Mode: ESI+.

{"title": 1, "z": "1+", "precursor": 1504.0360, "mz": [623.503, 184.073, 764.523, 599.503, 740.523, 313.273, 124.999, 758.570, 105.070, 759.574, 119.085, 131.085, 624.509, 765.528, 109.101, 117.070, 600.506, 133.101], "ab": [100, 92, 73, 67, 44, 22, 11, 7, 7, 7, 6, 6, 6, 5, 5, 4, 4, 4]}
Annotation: Tentative composition C84H149N2O16P2+. Another ion of the same compound would help confirm this. Much of the strong signal is not assigned to this ion. tR 8.6 min. CE 32.

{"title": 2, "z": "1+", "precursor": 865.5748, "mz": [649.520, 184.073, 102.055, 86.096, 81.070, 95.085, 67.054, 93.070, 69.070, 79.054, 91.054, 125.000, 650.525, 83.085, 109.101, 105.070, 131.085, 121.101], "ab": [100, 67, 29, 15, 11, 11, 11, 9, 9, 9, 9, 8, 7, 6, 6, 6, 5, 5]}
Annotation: Fragments with one fitting formula: 131.085 C10H11+, 109.101 C8H13+, 105.070 C8H9+, 102.055 C4H8NO2+, 95.085 C7H11+, 93.070 C7H9+, 91.054 C7H7+, 86.096 C5H12N+, 83.085 C6H11+, 81.070 C6H9+, 79.054 C6H7+, 69.070 C5H9+, 67.054 C5H7+. tR 8.2 min. CE 32.

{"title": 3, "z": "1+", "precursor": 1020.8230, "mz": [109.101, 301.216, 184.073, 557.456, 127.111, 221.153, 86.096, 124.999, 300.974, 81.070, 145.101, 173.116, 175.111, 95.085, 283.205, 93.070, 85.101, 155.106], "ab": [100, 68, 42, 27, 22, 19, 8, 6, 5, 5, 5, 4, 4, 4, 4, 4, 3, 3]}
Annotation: Fragments with one fitting formula: 109.101 C8H13+, 86.096 C5H12N+. tR 7.9 min. CE 32.

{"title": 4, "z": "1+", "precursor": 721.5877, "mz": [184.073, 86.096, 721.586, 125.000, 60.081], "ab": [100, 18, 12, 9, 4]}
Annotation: Fragments with one fitting formula: 86.096 C5H12N+. Formula candidates: C39H82N2O7P+ (score 0.24, explains 100%). tR 8.3 min. CE 32.

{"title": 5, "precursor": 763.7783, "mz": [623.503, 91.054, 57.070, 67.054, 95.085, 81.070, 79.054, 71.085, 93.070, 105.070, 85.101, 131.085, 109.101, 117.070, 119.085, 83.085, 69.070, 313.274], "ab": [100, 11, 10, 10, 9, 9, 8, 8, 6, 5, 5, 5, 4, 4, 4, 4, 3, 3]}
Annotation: Fragments with one fitting formula: 105.070 C8H9+, 95.085 C7H11+, 93.070 C7H9+, 91.054 C7H7+, 81.070 C6H9+, 79.054 C6H7+, 71.085 C5H11+, 67.054 C5H7+, 57.070 C4H9+. tR 8.5 min. CE 32.

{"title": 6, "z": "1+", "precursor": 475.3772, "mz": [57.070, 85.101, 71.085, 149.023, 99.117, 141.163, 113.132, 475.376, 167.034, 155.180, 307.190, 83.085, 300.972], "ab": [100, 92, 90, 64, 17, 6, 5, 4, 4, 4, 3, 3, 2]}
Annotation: C30H51O4+; most likely C30H50O4 as [M+H]+. No structure assigned. Class: Benzene and substituted derivatives. tR 8.2 min. CE 32.
Assigned peaks: 57.070: C4H9+; 71.085: C5H11+; 85.101: C6H13+; 99.117: C7H15+; 113.132: C8H17+; 141.163: C10H21+; 149.023: C8H5O3+; 167.034: C8H7O4+; 475.376: precursor
Chance of each structure for C30H50O4 [M+H]+: bis(9-methyldecyl) benzene-1,2-dicarboxylate, CC(C)CCCCCCCCOC(=O)c1ccccc1C(=O)OCCCCCCCCC(C)C, p=15%; Diundecyl phthalate, CCCCCCCCCCCOC(=O)c1ccccc1C(=O)OCCCCCCCCCCC, p=7%; bis(3,7,7-trimethyloctyl) benzene-1,2-dicarboxylate, CC(CCCC(C)(C)C)CCOC(=O)c1ccccc1C(=O)OCCC(C)CCCC(C)(C)C, p=5%; other, p=73%

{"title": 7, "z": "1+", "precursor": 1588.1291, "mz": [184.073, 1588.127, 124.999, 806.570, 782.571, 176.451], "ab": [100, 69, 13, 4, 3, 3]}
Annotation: Tentative composition C90H161N2O16P2+. tR 8.3 min. CE 32.
Assigned peaks: 124.999: C2H6O4P+; 184.073: C5H15NO4P+; 1588.127: precursor

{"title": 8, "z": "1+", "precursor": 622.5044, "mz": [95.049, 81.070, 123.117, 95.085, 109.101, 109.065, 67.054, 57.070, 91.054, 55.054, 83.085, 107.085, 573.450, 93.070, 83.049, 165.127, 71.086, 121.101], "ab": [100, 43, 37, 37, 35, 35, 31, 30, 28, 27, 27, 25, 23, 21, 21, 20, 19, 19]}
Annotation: Tentative composition C37H68NO6+. tR 8.2 min. CE 32.
Assigned peaks: 55.054: C4H7+; 57.070: C4H9+; 67.054: C5H7+; 71.086: C5H11+; 81.070: C6H9+; 83.049: C5H7O+; 83.085: C6H11+; 91.054: C7H7+; 93.070: C7H9+; 95.049: C6H7O+; 95.085: C7H11+; 107.085: C8H11+; 109.065: C7H9O+; 109.101: C8H13+; 165.127: C11H17O+; 573.450: C36H61O5+ loss of CH7NO

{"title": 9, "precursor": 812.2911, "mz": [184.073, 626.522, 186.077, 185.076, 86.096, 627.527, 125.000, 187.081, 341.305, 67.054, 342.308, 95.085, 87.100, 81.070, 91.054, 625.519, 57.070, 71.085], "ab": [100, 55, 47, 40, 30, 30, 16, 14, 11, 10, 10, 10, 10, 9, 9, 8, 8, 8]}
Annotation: Fragments with one fitting formula: 95.085 C7H11+, 91.054 C7H7+, 86.096 C5H12N+, 81.070 C6H9+, 71.085 C5H11+, 67.054 C5H7+, 57.070 C4H9+. tR 8.3 min. CE 32.

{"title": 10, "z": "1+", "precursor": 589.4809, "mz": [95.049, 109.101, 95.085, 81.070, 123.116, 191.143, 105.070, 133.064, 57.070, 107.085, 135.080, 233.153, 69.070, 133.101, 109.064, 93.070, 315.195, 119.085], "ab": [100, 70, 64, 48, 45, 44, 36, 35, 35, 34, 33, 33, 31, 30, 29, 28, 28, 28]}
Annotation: Fragments with one fitting formula: 133.101 C10H13+, 119.085 C9H11+, 109.101 C8H13+, 107.085 C8H11+, 105.070 C8H9+, 95.085 C7H11+, 93.070 C7H9+, 81.070 C6H9+, 69.070 C5H9+, 57.070 C4H9+. Formula candidates: C37H65O5+ (score 0.48, explains 100%). tR 7.9 min. CE 32.

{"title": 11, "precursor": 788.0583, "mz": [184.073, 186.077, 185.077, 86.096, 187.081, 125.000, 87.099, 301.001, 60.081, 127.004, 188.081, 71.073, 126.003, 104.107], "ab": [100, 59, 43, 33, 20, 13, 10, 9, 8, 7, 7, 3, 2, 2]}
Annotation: Fragments with one fitting formula: 86.096 C5H12N+, 60.081 C3H10N+. tR 8.4 min. CE 32.

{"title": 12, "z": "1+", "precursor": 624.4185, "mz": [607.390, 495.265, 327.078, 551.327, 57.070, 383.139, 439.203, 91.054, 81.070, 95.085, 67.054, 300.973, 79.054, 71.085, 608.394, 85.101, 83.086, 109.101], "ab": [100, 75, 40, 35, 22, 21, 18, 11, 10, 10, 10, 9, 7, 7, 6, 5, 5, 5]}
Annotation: Mass differences fit NH3 to 607.390. Fragments with one fitting formula: 95.085 C7H11+, 91.054 C7H7+, 85.101 C6H13+, 81.070 C6H9+, 79.054 C6H7+, 71.085 C5H11+, 67.054 C5H7+, 57.070 C4H9+. tR 8.4 min. CE 32.

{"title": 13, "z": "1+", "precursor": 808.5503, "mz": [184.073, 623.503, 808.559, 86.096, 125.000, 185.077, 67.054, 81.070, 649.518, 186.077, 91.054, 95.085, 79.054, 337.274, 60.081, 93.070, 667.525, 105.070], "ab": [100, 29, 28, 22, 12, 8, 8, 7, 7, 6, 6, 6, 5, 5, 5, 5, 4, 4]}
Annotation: Tentative composition C45H79NO9P+. Another ion of the same compound would help confirm this. tR 8.0 min. CE 32.
Assigned peaks: 60.081: C3H10N+; 67.054: C5H7+; 79.054: C6H7+; 81.070: C6H9+; 86.096: C5H12N+; 91.054: C7H7+; 93.070: C7H9+; 95.085: C7H11+; 125.000: C2H6O4P+; 184.073: C5H15NO4P+; 337.274: C21H37O3+

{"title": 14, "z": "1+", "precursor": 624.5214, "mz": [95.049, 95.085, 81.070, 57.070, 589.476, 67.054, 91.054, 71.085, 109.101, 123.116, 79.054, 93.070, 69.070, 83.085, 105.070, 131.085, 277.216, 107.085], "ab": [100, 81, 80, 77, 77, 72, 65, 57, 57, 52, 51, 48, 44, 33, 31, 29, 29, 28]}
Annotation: Tentative composition C37H70NO6+. tR 8.1 min. CE 32.
Assigned peaks: 57.070: C4H9+; 67.054: C5H7+; 69.070: C5H9+; 71.085: C5H11+; 79.054: C6H7+; 81.070: C6H9+; 83.085: C6H11+; 91.054: C7H7+; 93.070: C7H9+; 95.049: C6H7O+; 95.085: C7H11+; 105.070: C8H9+; 107.085: C8H11+; 109.101: C8H13+; 131.085: C10H11+; 277.216: C18H29O2+

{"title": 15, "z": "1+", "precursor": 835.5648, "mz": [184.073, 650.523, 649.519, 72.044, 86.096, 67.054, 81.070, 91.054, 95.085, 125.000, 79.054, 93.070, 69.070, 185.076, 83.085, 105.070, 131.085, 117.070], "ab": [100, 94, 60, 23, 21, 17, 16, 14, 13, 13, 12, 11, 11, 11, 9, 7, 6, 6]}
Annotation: Fragments with one fitting formula: 131.085 C10H11+, 117.070 C9H9+, 105.070 C8H9+, 95.085 C7H11+, 93.070 C7H9+, 91.054 C7H7+, 86.096 C5H12N+, 83.085 C6H11+, 81.070 C6H9+, 79.054 C6H7+, 72.044 C3H6NO+, 69.070 C5H9+, 67.054 C5H7+. The spectrum may be mixed. tR 8.1 min. CE 32.

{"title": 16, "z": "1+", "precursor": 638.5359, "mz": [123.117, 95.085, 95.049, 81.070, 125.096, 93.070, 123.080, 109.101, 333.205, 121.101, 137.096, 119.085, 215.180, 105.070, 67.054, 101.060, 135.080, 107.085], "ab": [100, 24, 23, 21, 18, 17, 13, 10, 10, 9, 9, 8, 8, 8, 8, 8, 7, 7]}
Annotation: Tentative composition C38H72NO6+. tR 8.2 min. CE 32.
Assigned peaks: 67.054: C5H7+; 81.070: C6H9+; 93.070: C7H9+; 95.049: C6H7O+; 95.085: C7H11+; 101.060: C5H9O2+; 105.070: C8H9+; 107.085: C8H11+; 109.101: C8H13+; 119.085: C9H11+; 125.096: C8H13O+; 135.080: C9H11O+; 137.096: C9H13O+; 215.180: C16H23+; 333.205: C20H29O4+
Chance of each structure for C38H68O6 [M+NH4]+: CCCCCCCCCCCCC(O)C1CCC(C2CC(CCCCCCCCCCCCC3=CC(C)OC3=O)OCO2)O1, p=11%; other, p=89%

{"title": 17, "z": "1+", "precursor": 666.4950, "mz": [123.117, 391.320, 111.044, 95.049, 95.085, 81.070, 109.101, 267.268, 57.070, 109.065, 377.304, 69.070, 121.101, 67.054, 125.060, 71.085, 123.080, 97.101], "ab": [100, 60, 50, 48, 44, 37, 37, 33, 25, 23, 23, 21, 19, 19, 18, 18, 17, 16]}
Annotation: C38H68NO8+; most likely C38H64O8 as [M+NH4]+. No structure assigned. tR 8.1 min. CE 32.
Assigned peaks: 57.070: C4H9+; 67.054: C5H7+; 69.070: C5H9+; 71.085: C5H11+; 81.070: C6H9+; 95.049: C6H7O+; 95.085: C7H11+; 97.101: C7H13+; 109.065: C7H9O+; 109.101: C8H13+; 111.044: C6H7O2+; 125.060: C7H9O2+; 267.268: C18H35O+; 377.304: C24H41O3+; 391.320: C25H43O3+

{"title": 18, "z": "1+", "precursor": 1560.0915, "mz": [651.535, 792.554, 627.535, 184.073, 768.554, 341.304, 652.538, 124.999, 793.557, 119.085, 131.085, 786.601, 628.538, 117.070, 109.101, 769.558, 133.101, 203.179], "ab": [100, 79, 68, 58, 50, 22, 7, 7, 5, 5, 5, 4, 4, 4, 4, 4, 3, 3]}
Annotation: Tentative composition C88H157N2O16P2+. Another ion of the same compound would help confirm this. Much of the strong signal is not assigned to this ion. tR 8.8 min. CE 32.

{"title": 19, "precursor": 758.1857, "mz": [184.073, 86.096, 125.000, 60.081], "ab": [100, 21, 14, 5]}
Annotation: Fragments with one fitting formula: 86.096 C5H12N+, 60.081 C3H10N+. Formula candidates: C35H37NO16P+ (score 0.27, explains 100%). The spectrum may be mixed. tR 8.5 min. CE 32.

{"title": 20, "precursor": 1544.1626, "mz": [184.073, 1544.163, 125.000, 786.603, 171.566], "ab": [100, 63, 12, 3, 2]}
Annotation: Tentative composition C86H165N2O16P2+. tR 8.8 min. CE 32.
Assigned peaks: 125.000: C2H6O4P+; 184.073: C5H15NO4P+; 1544.163: precursor

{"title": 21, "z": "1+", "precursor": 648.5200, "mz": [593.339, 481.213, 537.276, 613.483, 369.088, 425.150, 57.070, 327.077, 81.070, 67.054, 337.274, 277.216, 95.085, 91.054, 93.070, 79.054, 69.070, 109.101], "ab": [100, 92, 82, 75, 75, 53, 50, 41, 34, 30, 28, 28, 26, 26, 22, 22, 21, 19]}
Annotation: Ion formula C39H70NO6+; adduct and structure open. A better scan would help confirm this. tR 7.9 min. CE 32.
Assigned peaks: 57.070: C4H9+; 67.054: C5H7+; 69.070: C5H9+; 79.054: C6H7+; 81.070: C6H9+; 91.054: C7H7+; 93.070: C7H9+; 95.085: C7H11+; 109.101: C8H13+; 277.216: C18H29O2+; 337.274: C21H37O3+; 613.483: C39H65O5+ loss of H2O + NH3

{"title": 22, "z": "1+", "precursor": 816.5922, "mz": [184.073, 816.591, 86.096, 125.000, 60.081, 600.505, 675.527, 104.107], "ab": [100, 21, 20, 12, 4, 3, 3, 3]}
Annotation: Tentative composition C46H84NNaO7P+. Class: Glycerophospholipids. tR 8.2 min. CE 32.
Assigned peaks: 60.081: C3H10N+; 86.096: C5H12N+; 816.591: precursor

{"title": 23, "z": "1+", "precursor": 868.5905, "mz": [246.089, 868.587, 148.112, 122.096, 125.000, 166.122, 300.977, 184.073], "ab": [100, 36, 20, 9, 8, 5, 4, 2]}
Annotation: Fragments with one fitting formula: 148.112 C10H14N+, 122.096 C8H12N+. tR 8.3 min. CE 32.

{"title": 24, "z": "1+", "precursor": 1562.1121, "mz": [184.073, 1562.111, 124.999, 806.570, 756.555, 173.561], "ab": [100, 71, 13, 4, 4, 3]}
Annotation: Tentative composition C86H160N2NaO16P2+. tR 8.2 min. CE 32.

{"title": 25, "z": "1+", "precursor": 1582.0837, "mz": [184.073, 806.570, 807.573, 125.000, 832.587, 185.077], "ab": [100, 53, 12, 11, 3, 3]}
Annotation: Probably PC 36:5, C44H78NO8P, as [2M+Na]+. Another ion of the same compound would help confirm this. tR 8.3 min. CE 32.

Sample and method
Source: Mus musculus
Acquired on: Thermo Q Exactive HF hybrid Orbitrap
Run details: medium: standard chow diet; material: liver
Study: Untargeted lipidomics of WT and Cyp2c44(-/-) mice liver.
